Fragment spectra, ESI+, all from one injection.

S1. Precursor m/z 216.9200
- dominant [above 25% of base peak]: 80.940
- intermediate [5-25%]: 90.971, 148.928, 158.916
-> Likely inorganic or metal-containing ion. Confidence 0.65. Eluted at 1.8 min.

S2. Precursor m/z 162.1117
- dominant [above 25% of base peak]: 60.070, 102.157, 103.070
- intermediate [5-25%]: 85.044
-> Ion formula probably C7H16NO3+. This scan alone may not settle the call. Much of the strong signal is not assigned to this ion. Eluted at 1.9 min.

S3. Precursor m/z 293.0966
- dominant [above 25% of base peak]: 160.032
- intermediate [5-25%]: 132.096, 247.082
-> Composition C10H17N2O8+; not identified further. This scan alone may not settle the call. Eluted at 2.0 min.

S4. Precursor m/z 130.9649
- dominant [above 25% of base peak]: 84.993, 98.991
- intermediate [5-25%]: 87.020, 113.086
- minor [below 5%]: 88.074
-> Likely inorganic or metal-containing ion. This scan alone may not settle the call. Confidence 0.63. Eluted at 1.5 min.

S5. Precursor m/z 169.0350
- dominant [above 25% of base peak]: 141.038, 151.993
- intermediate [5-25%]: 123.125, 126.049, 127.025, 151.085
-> Ion formula probably C5H5N4O3+. This scan alone may not settle the call. Eluted at 3.7 min.

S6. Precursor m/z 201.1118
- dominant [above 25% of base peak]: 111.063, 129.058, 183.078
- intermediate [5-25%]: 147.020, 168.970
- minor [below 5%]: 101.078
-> Ion formula probably C10H17O4+. This scan alone may not settle the call. Much of the strong signal is not assigned to this ion. Eluted at 1.1 min.

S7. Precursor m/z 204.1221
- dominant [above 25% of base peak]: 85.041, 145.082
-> Composition C9H18NO4+; not identified further. This scan alone may not settle the call. Much of the strong signal is not assigned to this ion. Eluted at 2.0 min.

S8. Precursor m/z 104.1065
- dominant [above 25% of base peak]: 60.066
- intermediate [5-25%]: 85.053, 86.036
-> Ion formula probably C5H14NO+. This scan alone may not settle the call. Much of the strong signal is not assigned to this ion. Eluted at 1.9 min.

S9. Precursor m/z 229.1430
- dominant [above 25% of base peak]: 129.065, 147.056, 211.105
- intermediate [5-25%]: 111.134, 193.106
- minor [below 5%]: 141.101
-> Composition C12H21O4+; not identified further. This scan alone may not settle the call. Much of the strong signal is not assigned to this ion. Eluted at 0.6 min.

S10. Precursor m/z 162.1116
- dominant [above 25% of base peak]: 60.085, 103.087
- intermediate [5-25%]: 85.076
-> Ion formula probably C7H16NO3+. This scan alone may not settle the call. Much of the strong signal is not assigned to this ion. Eluted at 2.1 min.

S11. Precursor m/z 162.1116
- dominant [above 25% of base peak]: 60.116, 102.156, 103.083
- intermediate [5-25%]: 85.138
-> Ion formula probably C7H16NO3+. This scan alone may not settle the call. Much of the strong signal is not assigned to this ion. Eluted at 1.9 min.

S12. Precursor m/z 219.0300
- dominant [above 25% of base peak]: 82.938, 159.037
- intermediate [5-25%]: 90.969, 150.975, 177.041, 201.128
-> Likely inorganic or metal-containing ion. This scan alone may not settle the call. Confidence 0.78. Eluted at 1.8 min.

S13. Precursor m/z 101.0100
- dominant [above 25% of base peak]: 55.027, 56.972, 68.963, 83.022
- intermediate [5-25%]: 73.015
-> Likely inorganic or metal-containing ion. This scan alone may not settle the call. Confidence 0.78. Eluted at 1.5 min.

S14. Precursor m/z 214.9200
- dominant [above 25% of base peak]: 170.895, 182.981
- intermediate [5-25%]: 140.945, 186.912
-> Likely inorganic or metal-containing ion. Confidence 0.80. Eluted at 1.6 min.

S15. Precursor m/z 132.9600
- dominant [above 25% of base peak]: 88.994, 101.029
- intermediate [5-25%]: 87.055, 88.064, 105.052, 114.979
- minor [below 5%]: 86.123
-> Likely inorganic or metal-containing ion. This scan alone may not settle the call. Confidence 0.78. Eluted at 1.4 min.

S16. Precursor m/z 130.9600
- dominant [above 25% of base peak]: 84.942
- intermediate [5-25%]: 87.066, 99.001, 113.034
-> Likely inorganic or metal-containing ion. This scan alone may not settle the call. Confidence 0.78. Eluted at 1.5 min.

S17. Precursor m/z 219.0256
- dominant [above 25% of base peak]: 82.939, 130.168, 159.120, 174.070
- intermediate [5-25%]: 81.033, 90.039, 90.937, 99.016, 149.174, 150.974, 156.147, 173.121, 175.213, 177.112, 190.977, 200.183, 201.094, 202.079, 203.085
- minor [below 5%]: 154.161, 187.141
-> Likely inorganic or metal-containing ion. This scan alone may not settle the call. Confidence 0.78. Eluted at 2.0 min.

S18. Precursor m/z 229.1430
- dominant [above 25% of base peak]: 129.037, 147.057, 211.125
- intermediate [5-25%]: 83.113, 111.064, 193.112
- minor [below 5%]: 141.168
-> Composition C12H21O4+; not identified further. This scan alone may not settle the call. Much of the strong signal is not assigned to this ion. Eluted at 1.0 min.

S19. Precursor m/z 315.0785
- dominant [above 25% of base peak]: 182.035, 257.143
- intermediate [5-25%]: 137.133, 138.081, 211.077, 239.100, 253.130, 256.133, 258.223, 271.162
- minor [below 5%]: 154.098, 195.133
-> Ion formula probably C10H16N2NaO8+. This scan alone may not settle the call. Much of the strong signal is not assigned to this ion. Eluted at 2.0 min.

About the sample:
Sample origin: Homo sapiens
Mass spectrometer: LTQ Orbitrap Velos (Thermo Scientific)
Preparation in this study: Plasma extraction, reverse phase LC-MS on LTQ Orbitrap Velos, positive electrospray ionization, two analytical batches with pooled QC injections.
This injection: material: maternal plasma
Data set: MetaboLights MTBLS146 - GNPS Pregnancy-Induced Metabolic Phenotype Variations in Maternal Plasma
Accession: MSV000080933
